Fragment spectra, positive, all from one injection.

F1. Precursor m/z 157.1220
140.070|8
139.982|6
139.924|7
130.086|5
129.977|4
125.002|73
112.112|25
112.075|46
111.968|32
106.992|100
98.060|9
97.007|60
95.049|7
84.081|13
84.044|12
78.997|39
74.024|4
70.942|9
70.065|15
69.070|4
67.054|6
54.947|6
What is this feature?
Fragments with one fitting formula: 112.112 C7H14N+, 112.075 C6H10NO+, 98.060 C5H8NO+, 84.081 C5H10N+, 84.044 C4H6NO+, 67.054 C5H7+. Eluted at 2.0 min.

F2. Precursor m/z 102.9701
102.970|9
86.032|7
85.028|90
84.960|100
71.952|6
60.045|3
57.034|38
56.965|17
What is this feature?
Precursor loses H2O to 84.960, CH2O2 to 56.965. Eluted at 1.5 min.

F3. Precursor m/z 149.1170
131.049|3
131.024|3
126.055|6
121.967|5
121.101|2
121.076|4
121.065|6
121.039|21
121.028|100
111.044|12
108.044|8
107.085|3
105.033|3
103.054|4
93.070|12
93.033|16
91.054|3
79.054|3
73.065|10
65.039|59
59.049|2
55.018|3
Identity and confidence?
Ion formula probably C7H17O3+. This spectrum alone may not be enough to confirm it. Eluted at 2.3 min.

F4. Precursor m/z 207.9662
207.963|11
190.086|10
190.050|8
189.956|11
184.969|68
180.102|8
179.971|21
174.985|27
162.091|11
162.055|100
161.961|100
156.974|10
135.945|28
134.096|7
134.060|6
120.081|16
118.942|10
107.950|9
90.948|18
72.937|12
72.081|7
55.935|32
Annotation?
Precursor loses H2O to 189.956, CO to 179.971, CH2O2 to 161.961. Eluted at 1.8 min.

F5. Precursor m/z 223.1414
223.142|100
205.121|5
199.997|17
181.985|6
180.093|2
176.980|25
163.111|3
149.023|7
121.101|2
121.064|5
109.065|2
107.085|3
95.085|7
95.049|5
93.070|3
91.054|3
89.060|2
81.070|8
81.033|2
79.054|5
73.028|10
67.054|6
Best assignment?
Ion formula probably C10H20N2NaO2+. This ion alone may not settle the call. Eluted at 2.4 min.

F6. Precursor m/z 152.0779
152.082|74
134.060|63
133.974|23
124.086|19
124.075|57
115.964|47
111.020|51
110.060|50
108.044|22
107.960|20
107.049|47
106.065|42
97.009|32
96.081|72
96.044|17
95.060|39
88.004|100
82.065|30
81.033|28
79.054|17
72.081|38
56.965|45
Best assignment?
Fragments with one fitting formula: 82.065 C5H8N+, 72.081 C4H10N+. Eluted at 2.6 min.

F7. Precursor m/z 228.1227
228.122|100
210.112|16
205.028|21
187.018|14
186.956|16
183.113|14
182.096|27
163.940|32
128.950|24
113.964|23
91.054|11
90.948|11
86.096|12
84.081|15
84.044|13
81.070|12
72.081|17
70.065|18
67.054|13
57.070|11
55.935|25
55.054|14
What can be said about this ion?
Ion formula C11H18NO4+; adduct and structure open. This scan alone may not settle the call. Eluted at 2.2 min.

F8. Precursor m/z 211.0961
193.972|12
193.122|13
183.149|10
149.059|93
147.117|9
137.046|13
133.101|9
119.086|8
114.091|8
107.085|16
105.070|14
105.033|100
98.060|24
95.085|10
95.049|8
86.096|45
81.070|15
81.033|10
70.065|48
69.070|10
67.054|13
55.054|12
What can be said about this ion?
Fragments with one fitting formula: 133.101 C10H13+, 119.086 C9H11+, 107.085 C8H11+, 105.070 C8H9+, 95.085 C7H11+, 95.049 C6H7O+, 81.070 C6H9+, 81.033 C5H5O+, 70.065 C4H8N+, 69.070 C5H9+, 67.054 C5H7+, 55.054 C4H7+. Possible markers: 70.065 (proline immonium). Eluted at 2.5 min.

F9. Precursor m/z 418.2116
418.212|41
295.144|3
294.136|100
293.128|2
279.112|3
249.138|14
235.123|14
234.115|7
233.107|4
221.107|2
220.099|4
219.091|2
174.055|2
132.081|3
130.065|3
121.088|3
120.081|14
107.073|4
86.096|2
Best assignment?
Ranked ion formulas (unconfirmed): C25H28N3O3+, score 0.84. The first would be C25H27N3O3 as [M+H]+. Assuming C25H28N3O3+: assigned ions: 249.138 C17H17N2+, 235.123 C16H15N2+, 233.107 C16H13N2+, 120.081 C8H10N+. Eluted at 2.5 min.

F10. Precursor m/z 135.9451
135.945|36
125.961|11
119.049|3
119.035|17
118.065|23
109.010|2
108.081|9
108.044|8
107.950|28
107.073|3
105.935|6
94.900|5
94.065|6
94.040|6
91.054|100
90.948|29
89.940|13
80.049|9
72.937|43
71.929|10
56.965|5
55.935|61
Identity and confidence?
Precursor loses CO to 107.950, CH2O2 to 89.940. Eluted at 1.8 min.

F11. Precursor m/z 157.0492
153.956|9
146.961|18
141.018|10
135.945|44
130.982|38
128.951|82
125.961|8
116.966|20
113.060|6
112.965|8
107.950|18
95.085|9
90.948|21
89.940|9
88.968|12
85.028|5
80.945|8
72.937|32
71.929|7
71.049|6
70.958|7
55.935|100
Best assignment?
Ion formula C7H9O4+; adduct and structure open. This ion alone may not settle the call. Much of the strong signal is not assigned to this ion. Eluted at 1.8 min.

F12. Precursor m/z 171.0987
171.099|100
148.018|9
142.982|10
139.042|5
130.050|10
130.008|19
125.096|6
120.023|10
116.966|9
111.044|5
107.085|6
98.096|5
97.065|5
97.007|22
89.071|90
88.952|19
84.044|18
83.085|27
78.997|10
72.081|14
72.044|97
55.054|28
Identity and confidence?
Fragments with one fitting formula: 111.044 C6H7O2+, 98.096 C6H12N+, 97.065 C6H9O+. Eluted at 2.3 min.

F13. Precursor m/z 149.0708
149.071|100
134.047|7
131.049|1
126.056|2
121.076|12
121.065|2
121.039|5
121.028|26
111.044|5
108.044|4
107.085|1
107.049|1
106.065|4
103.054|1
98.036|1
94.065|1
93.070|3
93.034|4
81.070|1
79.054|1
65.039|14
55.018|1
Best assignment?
Ion formula C8H9N2O+; adduct and structure open. Eluted at 2.4 min.
Assigned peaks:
  65.039 C5H5+ (loss of C3H4N2O)
  93.034 C6H5O+ (loss of C2H4N2)
  93.070 C7H9+ (loss of CN2O)
  94.065 C6H8N+ (loss of C2HNO)
  106.065 C7H8N+ (loss of HNCO)
  108.044 C6H6NO+ (loss of C2H3N)
  121.039 C6H5N2O+ (loss of C2H4)
  121.076 C7H9N2+ (loss of CO)
  134.047 C7H6N2O+•
  149.071 C8H9N2O+ (precursor)

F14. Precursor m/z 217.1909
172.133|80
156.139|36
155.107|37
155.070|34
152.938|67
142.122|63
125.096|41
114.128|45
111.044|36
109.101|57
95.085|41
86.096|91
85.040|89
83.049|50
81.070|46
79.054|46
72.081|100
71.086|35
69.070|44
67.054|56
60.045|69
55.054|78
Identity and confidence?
Possibly a dimer of the ion at 109.101. Precursor loses C2H7N to 172.133. Ranked ion formulas (unconfirmed): C11H25N2O2+, score 0.65. Assuming C11H25N2O2+: assigned ions: 172.133 C9H18NO2+, 156.139 C9H18NO+, 142.122 C8H16NO+, 125.096 C8H13O+, 114.128 C7H16N+, 111.044 C6H7O2+, 109.101 C8H13+, 95.085 C7H11+, 86.096 C5H12N+, 85.040 C3H5N2O+, 83.049 C5H7O+, 81.070 C6H9+, 79.054 C6H7+, 72.081 C4H10N+, 71.086 C5H11+, 69.070 C5H9+, 67.054 C5H7+, 60.045 C2H6NO+, 55.054 C4H7+. Eluted at 2.4 min.

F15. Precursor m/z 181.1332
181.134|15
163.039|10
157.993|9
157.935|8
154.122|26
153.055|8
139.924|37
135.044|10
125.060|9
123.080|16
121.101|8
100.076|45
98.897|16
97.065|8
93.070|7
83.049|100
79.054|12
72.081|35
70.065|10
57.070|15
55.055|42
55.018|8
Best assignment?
Ion C10H17N2O+, likely [M+H]+ of C10H16N2O; structure open. Eluted at 2.5 min.
Assigned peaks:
  55.018 C3H3O+
  55.055 C4H7+
  57.070 C4H9+
  70.065 C4H8N+
  72.081 C4H10N+
  79.054 C6H7+
  83.049 C5H7O+ (loss of C5H10N2)
  93.070 C7H9+ (loss of C3H8N2O)
  97.065 C6H9O+ (loss of C4H8N2)
  100.076 C5H10NO+ (loss of C5H7N)
  121.101 C9H13+ (loss of CH4N2O)
  123.080 C8H11O+ (loss of C2H6N2)
  154.122 C9H16NO+ (loss of HCN)
  181.134 C10H17N2O+ (precursor)

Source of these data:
Organism: Mus musculus
Acquired on: Q Exactive
Method: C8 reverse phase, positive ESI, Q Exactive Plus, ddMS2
Material: stomach tissue
Dataset: Mice GIMap Stomach Positive
MassIVE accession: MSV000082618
